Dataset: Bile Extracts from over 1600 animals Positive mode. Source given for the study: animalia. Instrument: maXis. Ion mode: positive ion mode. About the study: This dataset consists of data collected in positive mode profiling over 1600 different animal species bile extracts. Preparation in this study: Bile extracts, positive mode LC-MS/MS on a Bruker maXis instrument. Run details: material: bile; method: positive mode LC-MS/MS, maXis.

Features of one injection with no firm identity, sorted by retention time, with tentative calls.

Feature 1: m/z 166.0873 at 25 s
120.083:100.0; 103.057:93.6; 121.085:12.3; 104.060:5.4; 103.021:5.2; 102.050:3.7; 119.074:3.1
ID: Tentative composition C9H12NO2+. This scan alone may not settle the call. Much of the strong signal is not assigned to this ion.

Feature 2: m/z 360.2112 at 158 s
243.131:100.0; 197.129:94.4 = C10H17N2O2+; 201.126:83.9; 132.102:49.7 = C6H14NO2+; 229.116:33.3 = C10H17N2O4+; 301.077:26.9; 102.054:22.5 = C4H8NO2+; 202.122:16.4 = C13H16NO+; 261.145:15.1 = C11H21N2O5+; 225.128:14.8; 156.102:13.0 = C8H14NO2+; 198.133:11.6; 183.117:10.0 = C14H15+; 124.056:9.9; 244.143:9.4 = C14H18N3O+; 129.110:9.1; 226.117:8.4; 133.103:8.0 = C10H13+; 302.074:8.0; 201.073:7.3; 198.058:7.1; 204.021:6.4; 170.121:6.0; 198.087:5.9 = C8H12N3O3+; 199.987:5.9; 199.089:5.8; 269.077:5.8; 156.086:5.6
ID: Likely formula C16H29N3O6 ([M+H]+, ion C16H30N3O6+).
Chance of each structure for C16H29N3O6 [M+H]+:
- Val-Glu-Ile, CCC(C)C(NC(=O)C(CCC(=O)O)NC(=O)C(N)C(C)C)C(=O)O (0.07)
- Val-Glu-Leu, CC(C)CC(NC(=O)C(CCC(=O)O)NC(=O)C(N)C(C)C)C(=O)O (0.05)
- other (0.88)

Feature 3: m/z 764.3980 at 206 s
403.191:100.0; 284.140:56.3 = C16H18N3O2+; 256.148:46.7; 306.139:35.6; 136.078:35.2; 199.144:30.0 = C10H19N2O2+; 566.261:19.4; 404.201:18.9; 567.267:17.2 = C31H39N2O8+; 261.124:16.2 = C14H17N2O3+; 385.191:16.2; 285.145:13.6; 159.096:13.5; 289.101:13.2; 233.128:12.5 = C13H17N2O2+; 200.150:12.0; 307.154:9.6; 159.081:9.5 = C11H11O+; 171.149:9.3 = C9H19N2O+; 137.079:7.7; 125.072:6.7 = C6H9N2O+; 419.205:5.7; 447.192:5.7; 302.150:5.6 = C16H20N3O3+; 160.102:5.5; 764.393:5.5 = precursor; 324.148:5.5; 288.123:5.4
ID: Likely CC(C)C(N)C(=O)NC(C(=O)NC(Cc1ccc(O)cc1)C(=O)N1CCCC1C(=O)NC(Cc1c[nH]c2ccccc12)C(=O)NC(C(=O)O)C(C)O)C(C)C or a close isomer (C39H53N7O9, [M+H]+).
Chance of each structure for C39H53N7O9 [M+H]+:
- CC(C)C(N)C(=O)NC(C(=O)NC(Cc1ccc(O)cc1)C(=O)N1CCCC1C(=O)NC(Cc1c[nH]c2ccccc12)C(=O)NC(C(=O)O)C(C)O)C(C)C (0.71)
- other (0.29)

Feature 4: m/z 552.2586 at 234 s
148.005:100.0; 534.246:35.1 = C26H41NNaO7S+; 516.247:30.4; 409.237:28.4; 427.240:20.0; 518.235:19.7; 536.263:17.5; 552.267:13.4 = precursor; 429.261:11.5; 517.243:11.4; 536.231:10.7 = C25H39NNaO8S+; 411.250:10.3; 500.231:10.3; 393.236:9.6; 535.252:9.2; 410.244:8.9; 498.225:8.7; 516.166:7.0; 373.222:6.9; 149.003:6.8 = C6H6NaOS+; 409.176:6.6; 391.221:6.5; 412.274:6.4; 126.023:6.3 = C2H8NO3S+; 132.071:6.0; 429.227:5.6; 519.262:5.5; 391.188:5.4
ID: Likely formula C26H43NO8S ([M+Na]+, ion C26H43NNaO8S+). This scan alone may not settle the call.
Chance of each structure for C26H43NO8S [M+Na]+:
- CC(C=CC(=O)NCCS(=O)(=O)O)C1CCC2C3C(O)C(O)C4CC(O)CCC4(C)C3CC(O)C12C (0.09)
- CC12CCC(O)CC1CC(O)C1C2CCC2(C)C(C(CCC(=O)NCCS(=O)(=O)O)C(=O)O)CCC12 (in silico) (0.06)
- other (0.85)

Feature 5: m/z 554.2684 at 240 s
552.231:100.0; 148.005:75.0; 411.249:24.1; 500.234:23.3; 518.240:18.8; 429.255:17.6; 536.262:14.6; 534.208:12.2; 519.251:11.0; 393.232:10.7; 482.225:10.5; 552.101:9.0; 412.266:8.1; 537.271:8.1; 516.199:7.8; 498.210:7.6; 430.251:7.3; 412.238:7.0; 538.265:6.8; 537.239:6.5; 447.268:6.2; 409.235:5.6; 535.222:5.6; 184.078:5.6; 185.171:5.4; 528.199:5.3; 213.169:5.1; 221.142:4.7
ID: Tentative composition C26H45NNaO8S+. This scan alone may not settle the call.

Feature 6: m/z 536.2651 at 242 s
148.006:100.0 = C4H6NO3S+; 411.250:66.7 = C24H36NaO4+; 518.249:25.7; 500.242:20.9; 536.265:16.0 = precursor; 412.254:15.7; 393.239:12.3; 519.258:11.6; 375.233:6.8; 335.232:6.3 = C22H32NaO+; 501.248:5.4; 394.236:4.5; 336.243:4.4; 411.148:3.7; 413.257:3.4; 429.260:3.4; 353.244:3.2; 149.010:3.2; 534.222:3.1
ID: Tentatively CC(CCC(=O)NCCS(=O)(=O)O)C1CCC2C3C(O)CC4CC(O)CCC4(C)C3CC(=O)C12C or a related isomer (C26H43NO7S, [M+Na]+). Likely class: Steroids and steroid derivatives.

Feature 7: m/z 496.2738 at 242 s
227.172:100.0; 159.094:69.4; 199.181:55.9; 136.077:42.4 = C8H10NO+; 199.148:36.3 = C15H19+; 335.231:31.8; 326.241:31.4; 213.163:31.2 = C16H21+; 130.070:27.8 = C6H12NS+; 256.148:27.3; 185.133:27.0 = C14H17+; 256.120:26.4; 171.151:24.2; 284.144:22.7; 209.131:20.3 = C16H17+; 263.142:15.9 = C19H19O+; 233.135:15.7; 317.222:15.4; 211.144:15.1; 160.091:15.0; 147.111:14.9; 185.170:14.3; 289.112:14.2 = C13H21O5S+; 312.234:14.0; 183.151:13.9; 306.145:13.6; 302.153:13.3; 155.080:13.1
ID: Tentatively CC(CCC(=O)NCCS(=O)(=O)O)C1CCC2C3C(O)CC4CC(=O)CCC4(C)C3CC(O)C12C or a related isomer (C26H43NO7S, [M+H-H2O]+). Likely class: Steroids and steroid derivatives. This scan alone may not settle the call.
Chance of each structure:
- CC(CCC(=O)NCCS(=O)(=O)O)C1CCC2C3C(O)CC4CC(=O)CCC4(C)C3CC(O)C12C as [M+H-H2O]+ (0.10)
- CC(CCC(=O)NCCS(=O)(=O)O)C1CCC2C3CCC4CC(=O)CCC4(C)C3=CC(O)C12C as [M+H]+ (in silico) (0.09)
- other (0.81)

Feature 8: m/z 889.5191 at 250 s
302.148:100.0; 326.242:64.5; 227.176:37.4 = C12H23N2O2+; 465.209:34.1; 588.375:31.6; 425.306:27.3; 303.139:20.0; 489.299:19.8; 362.207:15.3; 327.249:14.0; 277.155:13.3; 263.139:13.1; 376.224:13.1; 312.234:12.0; 390.237:11.5; 589.363:11.3; 205.099:11.0 = C11H13N2O2+; 199.177:10.8; 444.274:10.5; 475.291:9.6; 199.143:9.1; 466.195:8.5; 233.127:8.1; 136.079:7.7; 264.145:7.6; 302.084:7.4; 560.378:7.3; 426.316:7.3
ID: Tentatively CC(C)CC(N)C(=O)NC(CC(C)C)C(=O)NC(C(=O)NC(C(=O)NC(Cc1ccc(O)cc1)C(=O)N1CCCC1C(=O)NC(Cc1c[nH]c2ccccc12)C(=O)O)C(C)C)C(C)C or a related isomer (C47H68N8O9, [M+H]+).
Chance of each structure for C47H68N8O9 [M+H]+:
- CC(C)CC(N)C(=O)NC(CC(C)C)C(=O)NC(C(=O)NC(C(=O)NC(Cc1ccc(O)cc1)C(=O)N1CCCC1C(=O)NC(Cc1c[nH]c2ccccc12)C(=O)O)C(C)C)C(C)C (0.63)
- other (0.37)

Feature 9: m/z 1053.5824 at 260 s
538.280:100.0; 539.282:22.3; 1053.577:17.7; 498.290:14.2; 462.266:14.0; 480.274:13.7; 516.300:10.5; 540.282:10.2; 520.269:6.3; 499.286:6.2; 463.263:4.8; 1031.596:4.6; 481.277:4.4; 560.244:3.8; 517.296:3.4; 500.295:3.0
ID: The ion is C52H90N2NaO14S2+. Much of the strong signal is not assigned to this ion.

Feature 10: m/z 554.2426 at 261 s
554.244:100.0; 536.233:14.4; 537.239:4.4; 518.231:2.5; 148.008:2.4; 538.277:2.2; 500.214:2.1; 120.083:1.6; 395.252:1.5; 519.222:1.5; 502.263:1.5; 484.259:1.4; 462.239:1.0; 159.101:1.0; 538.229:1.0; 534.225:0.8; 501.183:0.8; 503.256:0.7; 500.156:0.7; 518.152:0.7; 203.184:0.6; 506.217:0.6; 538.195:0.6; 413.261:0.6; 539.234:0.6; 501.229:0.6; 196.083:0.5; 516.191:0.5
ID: Losses from the precursor: H2O to 536.233, 3 H2O to 500.214. Candidate ion formulas, none certain: C30H34F2N3O5+ (80% of fragment height). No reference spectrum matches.

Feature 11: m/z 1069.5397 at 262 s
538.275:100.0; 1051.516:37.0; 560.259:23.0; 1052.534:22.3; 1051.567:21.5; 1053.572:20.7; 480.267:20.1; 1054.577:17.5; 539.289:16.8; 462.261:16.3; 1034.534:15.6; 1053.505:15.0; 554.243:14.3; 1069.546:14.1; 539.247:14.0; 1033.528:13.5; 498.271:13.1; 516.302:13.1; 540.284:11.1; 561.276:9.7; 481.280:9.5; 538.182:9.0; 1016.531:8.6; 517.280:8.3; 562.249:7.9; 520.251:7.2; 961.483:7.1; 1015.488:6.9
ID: Tentative composition C52H90KN2O14S2+. Another ion of the same compound would help confirm this. Much of the strong signal is not assigned to this ion.

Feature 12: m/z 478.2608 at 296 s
353.242:100.0; 217.161:82.5; 335.232:66.0; 199.147:57.7 = C15H19+; 126.022:57.2 = C2H8NO3S+; 208.064:54.6 = C7H14NO4S+; 175.150:46.4 = C10H23S+; 478.256:44.5; 147.119:43.4 = C8H19S+; 354.253:42.0; 175.112:39.3 = C12H15O+; 342.168:38.6 = C20H24NO4+; 177.129:35.4 = C12H17O+; 159.119:33.9 = C9H19S+; 229.162:27.8 = C13H25OS+; 211.150:27.7; 149.097:27.6 = C10H13O+; 163.118:27.6; 145.100:26.9 = C11H13+; 173.095:22.2 = C12H13O+; 189.165:22.1 = C14H21+; 189.130:20.7 = C10H21OS+; 336.242:20.3; 109.068:19.8; 161.098:18.9 = C8H17OS+; 107.086:18.3 = C8H11+; 121.103:17.1 = C9H13+; 147.084:16.5 = C7H15OS+
ID: Likely formula C26H39NO5S ([M+H]+, ion C26H40NO5S+). Likely class: Steroids and steroid derivatives.
Chance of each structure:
- CC(CCC(=O)NCCS(=O)(=O)O)C1CCC2C3C=CC4=CC(=O)CCC4(C)C3CCC12C as [M+H]+ (in silico) (0.17)
- CC(CCC(=O)NCCS(=O)(=O)O)C1CCC2C3C(O)CC4=CC(=O)CCC4(C)C3CCC12C as [M+H-H2O]+ (0.06)
- other (0.77)

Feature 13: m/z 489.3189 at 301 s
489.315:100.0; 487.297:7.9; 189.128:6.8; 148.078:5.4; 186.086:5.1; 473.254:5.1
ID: The ion is C27H46NaO6+. This scan alone may not settle the call.

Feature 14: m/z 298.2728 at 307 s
280.266:100.0 = C18H34NO+; 262.253:30.5 = C18H32N+; 250.249:29.6; 281.271:27.0; 95.091:17.9; 280.222:14.6; 121.103:8.7; 97.093:7.3; 161.136:6.5; 142.078:5.6; 282.264:5.2; 109.105:4.9; 286.031:4.6; 105.067:4.5; 261.143:4.5; 114.098:4.4; 136.112:4.3 = C9H14N+; 194.185:4.3
ID: Likely formula C18H35NO2 ([M+H]+, ion C18H36NO2+). This scan alone may not settle the call.

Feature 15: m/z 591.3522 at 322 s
411.287:100.0 = C27H39O3+; 353.247:36.5 = C24H33O2+; 412.288:32.1; 429.299:29.4 = C27H41O4+; 393.277:26.0 = C27H37O2+; 173.099:25.8; 267.170:16.0; 155.087:11.5 = C12H11+; 365.276:10.8; 275.198:10.4; 394.282:9.9; 183.117:9.3 = C14H15+; 397.314:8.5 = C27H41O2+; 225.127:8.2 = C16H17O+; 227.145:7.7 = C16H19O+; 354.255:6.8; 268.181:6.7; 161.094:6.5 = C11H13O+; 159.117:6.4 = C12H15+; 249.173:6.2; 413.279:6.2 = C19H41O9+; 209.134:6.2 = C16H17+; 211.147:6.2 = C16H19+; 197.134:6.1 = C15H17+; 241.159:5.9 = C17H21O+; 223.145:5.9; 375.254:5.9 = C23H35O4+; 145.103:5.8
ID: Tentative composition C33H51O9+.
